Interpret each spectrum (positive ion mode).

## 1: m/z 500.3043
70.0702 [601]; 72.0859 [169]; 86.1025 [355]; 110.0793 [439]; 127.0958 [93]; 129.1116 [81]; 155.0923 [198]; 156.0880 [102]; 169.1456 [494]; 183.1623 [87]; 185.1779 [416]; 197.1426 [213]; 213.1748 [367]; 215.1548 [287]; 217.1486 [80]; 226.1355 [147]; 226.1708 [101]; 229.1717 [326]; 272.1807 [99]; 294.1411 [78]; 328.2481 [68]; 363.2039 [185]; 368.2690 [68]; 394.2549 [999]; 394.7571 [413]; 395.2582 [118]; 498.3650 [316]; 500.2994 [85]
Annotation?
Small ions: 169.1456 C8H17N4+. tR 4.3 min.

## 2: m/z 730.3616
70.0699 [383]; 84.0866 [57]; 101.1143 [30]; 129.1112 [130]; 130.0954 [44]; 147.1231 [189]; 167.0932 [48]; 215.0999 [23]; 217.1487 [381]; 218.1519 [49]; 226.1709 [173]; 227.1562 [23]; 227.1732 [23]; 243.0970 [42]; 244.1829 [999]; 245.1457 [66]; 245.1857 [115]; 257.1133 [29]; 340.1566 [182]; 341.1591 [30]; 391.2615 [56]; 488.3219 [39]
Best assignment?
Ion C35H52N7O8S+, likely [M+H]+ of C35H51N7O8S; structure open. A better scan would help confirm this. tR 4.7 min.
Peak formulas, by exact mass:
  167.0932: C7H11N4O+
  217.1487: C9H21N4S+
  244.1829: C17H24O+•

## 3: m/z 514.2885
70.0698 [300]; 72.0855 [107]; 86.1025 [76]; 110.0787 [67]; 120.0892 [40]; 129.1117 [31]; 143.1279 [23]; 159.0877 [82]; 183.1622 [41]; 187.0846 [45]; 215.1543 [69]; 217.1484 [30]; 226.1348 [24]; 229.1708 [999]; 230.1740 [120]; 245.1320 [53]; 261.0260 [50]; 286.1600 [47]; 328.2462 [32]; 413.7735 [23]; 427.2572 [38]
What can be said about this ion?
Ion C23H40N5O8+, likely [M+H]+ of C23H39N5O8; structure open. A better scan would help confirm this. tR 4.4 min.
Peak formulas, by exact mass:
  159.0877: C5H11N4O2+
  215.1543: C14H19N2+
  229.1708: C15H21N2+

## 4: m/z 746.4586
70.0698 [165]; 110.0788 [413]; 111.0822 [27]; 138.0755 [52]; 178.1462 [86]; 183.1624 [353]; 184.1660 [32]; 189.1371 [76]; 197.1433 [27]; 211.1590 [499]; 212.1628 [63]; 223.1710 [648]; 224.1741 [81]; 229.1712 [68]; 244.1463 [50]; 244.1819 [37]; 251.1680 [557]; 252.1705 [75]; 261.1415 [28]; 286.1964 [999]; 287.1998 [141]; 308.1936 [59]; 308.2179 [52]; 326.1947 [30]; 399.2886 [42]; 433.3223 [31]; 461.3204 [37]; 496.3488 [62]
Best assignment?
Ion C36H60N9O8+, likely [M+H]+ of C36H59N9O8; structure open. A better scan would help confirm this. tR 4.6 min.
Peak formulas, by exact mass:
  229.1712: C15H21N2+
  251.1680: C18H21N+•
  308.1936: C11H26N5O5+
  399.2886: C22H35N6O+

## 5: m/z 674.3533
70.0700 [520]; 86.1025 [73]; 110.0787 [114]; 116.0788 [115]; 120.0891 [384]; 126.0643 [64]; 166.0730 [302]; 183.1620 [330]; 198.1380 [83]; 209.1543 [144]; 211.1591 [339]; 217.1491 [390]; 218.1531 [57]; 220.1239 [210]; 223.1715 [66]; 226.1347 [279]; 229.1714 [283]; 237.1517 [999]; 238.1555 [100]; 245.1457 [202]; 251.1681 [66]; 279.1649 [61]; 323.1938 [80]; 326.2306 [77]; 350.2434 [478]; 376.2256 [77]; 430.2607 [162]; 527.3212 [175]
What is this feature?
[M+H]+ of C32H47N7O9; probably CC(C)C(NC(=O)C(CO)NC(=O)C(CCC(N)=O)NC(=O)C1CCCN1C(=O)C1CCCN1C(=O)C(N)Cc1ccccc1)C(=O)O or a near isomer. Class: Polypeptides. A better scan would help confirm this. tR 4.5 min.
Candidates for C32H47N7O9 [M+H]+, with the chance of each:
  CC(C)C(NC(=O)C(CO)NC(=O)C(CCC(N)=O)NC(=O)C1CCCN1C(=O)C1CCCN1C(=O)C(N)Cc1ccccc1)C(=O)O 0.72
  other 0.28
Peak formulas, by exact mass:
  166.0730: C6H8N5O+
  209.1543: C13H21O2+
  226.1347: C14H16N3+
  229.1714: C15H21N2+
  237.1517: C17H19N+•
  323.1938: C12H27N4O6+
  326.2306: C14H28N7O2+
  350.2434: C17H30N6O2+•
  376.2256: C21H26N7+
  527.3212: C24H43N6O7+

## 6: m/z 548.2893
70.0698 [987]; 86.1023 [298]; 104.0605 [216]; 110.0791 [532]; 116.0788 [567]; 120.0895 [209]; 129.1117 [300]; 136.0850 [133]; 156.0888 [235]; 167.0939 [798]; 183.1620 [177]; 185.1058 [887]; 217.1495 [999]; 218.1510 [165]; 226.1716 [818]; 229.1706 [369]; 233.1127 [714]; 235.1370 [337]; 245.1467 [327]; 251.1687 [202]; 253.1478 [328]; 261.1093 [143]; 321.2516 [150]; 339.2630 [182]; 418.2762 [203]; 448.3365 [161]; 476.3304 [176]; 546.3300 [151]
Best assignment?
No confident match or formula. tR 4.5 min.

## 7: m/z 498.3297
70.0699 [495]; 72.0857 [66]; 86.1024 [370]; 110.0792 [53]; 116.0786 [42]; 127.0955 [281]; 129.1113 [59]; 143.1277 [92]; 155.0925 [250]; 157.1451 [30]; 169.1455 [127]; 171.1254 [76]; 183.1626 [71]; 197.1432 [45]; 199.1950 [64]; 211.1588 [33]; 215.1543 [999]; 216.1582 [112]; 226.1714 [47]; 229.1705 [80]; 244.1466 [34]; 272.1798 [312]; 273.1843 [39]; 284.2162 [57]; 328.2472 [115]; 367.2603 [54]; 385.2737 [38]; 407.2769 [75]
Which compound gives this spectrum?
The ion is C24H44N5O6+. A better scan would help confirm this. tR 4.4 min.

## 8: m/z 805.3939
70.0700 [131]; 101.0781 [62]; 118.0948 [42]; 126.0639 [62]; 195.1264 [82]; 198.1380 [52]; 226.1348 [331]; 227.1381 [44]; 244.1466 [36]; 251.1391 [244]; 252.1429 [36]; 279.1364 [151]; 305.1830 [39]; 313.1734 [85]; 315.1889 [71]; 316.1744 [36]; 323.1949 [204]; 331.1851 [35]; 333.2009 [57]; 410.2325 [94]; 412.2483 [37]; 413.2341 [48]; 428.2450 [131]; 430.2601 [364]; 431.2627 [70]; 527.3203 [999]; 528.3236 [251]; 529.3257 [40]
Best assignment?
Ion C37H57N8O10S+, likely [M+H]+ of C37H56N8O10S; structure open. A better scan would help confirm this. tR 4.3 min.
Candidates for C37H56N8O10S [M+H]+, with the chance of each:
  CSCCC(N)C(=O)NC(Cc1ccccc1)C(=O)N1CCCC1C(=O)N1CCCC1C(=O)NC(CCC(N)=O)C(=O)NC(CO)C(=O)NC(C(=O)O)C(C)C (in silico) 0.15
  other 0.85
Peak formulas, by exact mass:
  251.1391: C13H19N2O3+
  323.1949: C13H23N8O2+

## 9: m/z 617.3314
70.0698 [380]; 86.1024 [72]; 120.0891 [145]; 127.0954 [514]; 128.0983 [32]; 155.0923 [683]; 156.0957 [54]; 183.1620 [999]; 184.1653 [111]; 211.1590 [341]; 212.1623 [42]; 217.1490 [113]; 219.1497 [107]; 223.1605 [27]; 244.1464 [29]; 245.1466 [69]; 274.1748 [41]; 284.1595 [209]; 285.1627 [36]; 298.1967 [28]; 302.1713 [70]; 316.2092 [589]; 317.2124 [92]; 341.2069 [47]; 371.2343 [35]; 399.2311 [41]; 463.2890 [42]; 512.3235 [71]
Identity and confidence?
Ion C30H45N6O8+, likely [M+H]+ of C30H44N6O8; structure open. Class: Polypeptides. A better scan would help confirm this. tR 4.6 min.
Candidates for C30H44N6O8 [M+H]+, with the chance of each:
  CC(C)CC(NC(=O)C1CCCN1C(=O)C(Cc1ccccc1)NC(=O)C1CCCN1C(=O)CN)C(=O)NC(CO)C(=O)O (in silico) 0.07
  CCC(C)C(NC(=O)C1CCCN1C(=O)C(Cc1ccccc1)NC(=O)C1CCCN1C(=O)CN)C(=O)NC(CO)C(=O)O (in silico) 0.07
  other 0.86
Peak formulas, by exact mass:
  155.0923: C6H11N4O+
  219.1497: C13H19N2O+
  302.1713: C13H24N3O5+
  463.2890: C19H39N6O7+
  512.3235: C28H42N5O4+

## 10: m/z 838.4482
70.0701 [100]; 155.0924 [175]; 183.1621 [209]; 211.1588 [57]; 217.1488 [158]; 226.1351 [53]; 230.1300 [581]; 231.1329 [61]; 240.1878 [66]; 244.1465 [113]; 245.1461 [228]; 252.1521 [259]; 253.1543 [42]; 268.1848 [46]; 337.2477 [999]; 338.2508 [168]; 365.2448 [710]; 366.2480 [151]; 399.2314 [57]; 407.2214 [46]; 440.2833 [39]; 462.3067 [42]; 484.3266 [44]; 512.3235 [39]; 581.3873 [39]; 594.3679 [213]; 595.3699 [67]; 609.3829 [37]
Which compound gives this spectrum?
Ion C41H60N9O10+, likely [M+H]+ of C41H59N9O10; structure open. A better scan would help confirm this. tR 4.4 min.
Candidates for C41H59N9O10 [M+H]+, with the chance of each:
  CCC(C)C(NC(=O)C1CCCN1C(=O)CNC(=O)C1CCCN1C(=O)C(Cc1ccccc1)NC(=O)C1CCCN1)C(=O)N1CCCC1C(=O)NC(CC(N)=O)C(=O)O 0.35
  CC(C)CC(NC(=O)C1CCCN1C(=O)CNC(=O)C1CCCN1C(=O)C(Cc1ccccc1)NC(=O)C1CCCN1)C(=O)N1CCCC1C(=O)NC(CC(N)=O)C(=O)O (in silico) 0.03
  other 0.62
Peak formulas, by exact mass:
  155.0924: C6H11N4O+
  226.1351: C14H16N3+
  230.1300: C13H16N3O+
  244.1465: C16H20O2+•
  252.1521: C18H20O+•
  337.2477: C15H29N8O+
  462.3067: C23H44NO8+
  484.3266: C22H42N7O5+

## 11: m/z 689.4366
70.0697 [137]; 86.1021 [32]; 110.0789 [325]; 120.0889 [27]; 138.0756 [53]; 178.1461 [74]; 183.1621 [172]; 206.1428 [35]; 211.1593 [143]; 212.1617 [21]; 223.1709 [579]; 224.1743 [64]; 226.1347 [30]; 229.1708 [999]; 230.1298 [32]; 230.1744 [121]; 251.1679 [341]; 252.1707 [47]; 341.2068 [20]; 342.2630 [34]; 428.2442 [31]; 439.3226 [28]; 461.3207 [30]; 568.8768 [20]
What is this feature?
Tentatively CC(C)CC(NC(=O)C1CCCN1C(=O)C(CC(C)C)NC(=O)C1CCCN1C(=O)C(CC(C)C)NC(=O)C(N)Cc1cnc[nH]1)C(=O)O or a related isomer (C34H56N8O7, [M+H]+). A better scan would help confirm this. tR 4.6 min.
Candidates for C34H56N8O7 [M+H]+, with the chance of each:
  CC(C)CC(NC(=O)C1CCCN1C(=O)C(CC(C)C)NC(=O)C1CCCN1C(=O)C(CC(C)C)NC(=O)C(N)Cc1cnc[nH]1)C(=O)O 0.28
  CC(C)CC(N)C(=O)NC(Cc1cnc[nH]1)C(=O)NC(CC(C)C)C(=O)N1CCCC1C(=O)NC(CC(C)C)C(=O)N1CCCC1C(=O)O 0.03
  other 0.69
Peak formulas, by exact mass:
  138.0756: C4H12NO4+
  223.1709: C14H23O2+
  229.1708: C15H21N2+
  251.1679: C18H21N+•

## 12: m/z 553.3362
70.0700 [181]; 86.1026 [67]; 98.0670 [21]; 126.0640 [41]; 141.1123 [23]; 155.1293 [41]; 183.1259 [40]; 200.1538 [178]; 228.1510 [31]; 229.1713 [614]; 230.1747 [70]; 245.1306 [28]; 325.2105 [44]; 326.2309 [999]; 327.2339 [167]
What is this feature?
The ion is C26H45N6O7+. A better scan would help confirm this. tR 4.3 min.

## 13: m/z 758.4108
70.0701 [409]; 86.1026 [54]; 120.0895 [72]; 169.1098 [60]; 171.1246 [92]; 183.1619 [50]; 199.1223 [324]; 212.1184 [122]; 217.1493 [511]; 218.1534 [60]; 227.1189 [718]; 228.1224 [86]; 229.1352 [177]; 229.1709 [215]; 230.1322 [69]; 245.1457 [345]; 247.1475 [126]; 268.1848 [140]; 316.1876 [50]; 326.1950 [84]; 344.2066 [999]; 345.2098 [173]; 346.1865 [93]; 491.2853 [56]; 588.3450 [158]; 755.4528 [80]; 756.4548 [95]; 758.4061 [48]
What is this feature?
Ion C37H56N7O10+, likely [M+H]+ of C37H55N7O10; structure open. A better scan would help confirm this. tR 4.3 min.
Peak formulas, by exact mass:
  169.1098: C7H13N4O+
  171.1246: C7H15N4O+
  212.1184: C13H14N3+
  227.1189: C14H15N2O+
  229.1352: C14H17N2O+
  229.1709: C15H21N2+
  316.1876: C14H26N3O5+
  326.1950: C13H24N7O3+
  344.2066: C15H28N4O5+•
  346.1865: C16H28NO7+
  588.3450: C35H46N3O5+
  758.4061: precursor

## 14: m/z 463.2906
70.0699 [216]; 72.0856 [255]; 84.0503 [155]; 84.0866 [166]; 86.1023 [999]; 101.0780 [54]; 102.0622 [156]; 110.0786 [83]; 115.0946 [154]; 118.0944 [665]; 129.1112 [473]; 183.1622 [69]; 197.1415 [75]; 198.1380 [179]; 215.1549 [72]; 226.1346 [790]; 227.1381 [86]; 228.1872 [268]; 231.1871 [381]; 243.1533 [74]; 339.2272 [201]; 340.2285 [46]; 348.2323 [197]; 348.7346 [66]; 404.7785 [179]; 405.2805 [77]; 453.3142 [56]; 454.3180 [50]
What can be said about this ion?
The ion is C22H40N4NaO5+. This ion alone may not settle the call. tR 4.6 min.

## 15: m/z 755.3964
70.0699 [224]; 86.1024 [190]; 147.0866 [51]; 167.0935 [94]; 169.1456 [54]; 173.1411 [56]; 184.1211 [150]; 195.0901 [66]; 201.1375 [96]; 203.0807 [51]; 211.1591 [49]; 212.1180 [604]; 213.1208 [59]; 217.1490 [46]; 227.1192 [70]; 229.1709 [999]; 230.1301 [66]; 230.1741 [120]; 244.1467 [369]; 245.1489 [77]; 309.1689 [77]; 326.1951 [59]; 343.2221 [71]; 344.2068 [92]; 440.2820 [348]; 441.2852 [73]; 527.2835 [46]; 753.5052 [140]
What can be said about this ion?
Ion C33H55N8O12+, likely [M+H]+ of C33H54N8O12; structure open. A better scan would help confirm this. tR 4.5 min.
Peak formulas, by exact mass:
  167.0935: C7H11N4O+
  169.1456: C8H17N4+
  173.1411: C7H17N4O+
  212.1180: C13H14N3+
  227.1192: C14H15N2O+
  229.1709: C15H21N2+
  230.1301: C13H16N3O+
  244.1467: C16H20O2+•
  326.1951: C13H24N7O3+
  440.2820: C27H38NO4+

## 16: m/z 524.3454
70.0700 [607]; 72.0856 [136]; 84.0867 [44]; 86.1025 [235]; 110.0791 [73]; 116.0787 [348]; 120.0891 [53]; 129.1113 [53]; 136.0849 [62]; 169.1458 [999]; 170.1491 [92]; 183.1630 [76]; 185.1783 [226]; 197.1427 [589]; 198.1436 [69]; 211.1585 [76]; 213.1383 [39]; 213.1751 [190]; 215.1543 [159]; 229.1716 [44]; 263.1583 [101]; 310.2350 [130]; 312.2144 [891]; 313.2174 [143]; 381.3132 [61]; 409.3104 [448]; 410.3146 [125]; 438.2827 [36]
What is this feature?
The ion is C26H46N5O6+. A better scan would help confirm this. tR 4.4 min.

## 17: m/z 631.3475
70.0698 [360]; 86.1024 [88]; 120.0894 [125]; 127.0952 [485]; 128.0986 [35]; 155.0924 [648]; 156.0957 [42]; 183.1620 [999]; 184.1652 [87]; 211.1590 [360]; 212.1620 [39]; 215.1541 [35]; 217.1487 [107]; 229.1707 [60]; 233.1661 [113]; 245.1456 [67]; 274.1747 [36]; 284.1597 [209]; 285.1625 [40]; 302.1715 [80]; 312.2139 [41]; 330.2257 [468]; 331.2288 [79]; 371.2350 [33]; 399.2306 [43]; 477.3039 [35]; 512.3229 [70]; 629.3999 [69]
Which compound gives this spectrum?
Ion C31H47N6O8+, likely [M+H]+ of C31H46N6O8; structure open. Class: Polypeptides. A better scan would help confirm this. tR 4.6 min.
Peak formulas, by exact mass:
  155.0924: C6H11N4O+
  229.1707: C15H21N2+
  233.1661: C14H21N2O+
  284.1597: C11H20N6O3+•
  302.1715: C13H24N3O5+
  312.2139: C12H30N3O6+

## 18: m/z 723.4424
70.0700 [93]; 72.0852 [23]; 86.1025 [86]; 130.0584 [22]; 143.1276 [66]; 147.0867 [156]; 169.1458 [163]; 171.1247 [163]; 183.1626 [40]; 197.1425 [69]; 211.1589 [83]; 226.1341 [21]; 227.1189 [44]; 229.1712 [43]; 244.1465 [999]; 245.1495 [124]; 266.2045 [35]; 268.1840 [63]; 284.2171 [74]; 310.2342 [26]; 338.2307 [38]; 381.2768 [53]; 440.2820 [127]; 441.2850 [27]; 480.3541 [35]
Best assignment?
Ion C34H59N8O9+, likely [M+H]+ of C34H58N8O9; structure open. A better scan would help confirm this. tR 4.5 min.
Peak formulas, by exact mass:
  169.1458: C8H17N4+
  171.1247: C7H15N4O+
  227.1189: C14H15N2O+
  229.1712: C15H21N2+
  244.1465: C16H20O2+•
  440.2820: C27H38NO4+

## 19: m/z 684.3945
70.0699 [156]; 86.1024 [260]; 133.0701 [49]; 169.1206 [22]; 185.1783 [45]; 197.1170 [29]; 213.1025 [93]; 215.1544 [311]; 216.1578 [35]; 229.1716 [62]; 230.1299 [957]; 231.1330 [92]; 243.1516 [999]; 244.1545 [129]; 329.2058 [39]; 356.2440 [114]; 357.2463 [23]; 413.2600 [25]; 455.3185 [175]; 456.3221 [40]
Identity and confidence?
Ion C31H54N7O10+, likely [M+H]+ of C31H53N7O10; structure open. Class: Carboxylic acids and derivatives. A better scan would help confirm this. tR 4.4 min.
Peak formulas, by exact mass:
  213.1025: C13H13N2O+
  215.1544: C14H19N2+
  230.1299: C13H16N3O+
  356.2440: C19H34NO5+
  455.3185: C30H39N4+

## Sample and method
Source: Burkholderia
Mass spectrometer: impact
Preparation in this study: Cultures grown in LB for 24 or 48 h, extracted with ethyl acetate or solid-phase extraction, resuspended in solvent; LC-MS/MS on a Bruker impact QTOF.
Medium: LB
Strain: Burkholderia cenocepacia J2315
Genotype: wild type
Extract: solid-phase extraction
Data set: Burkholderia trimethoprim LB
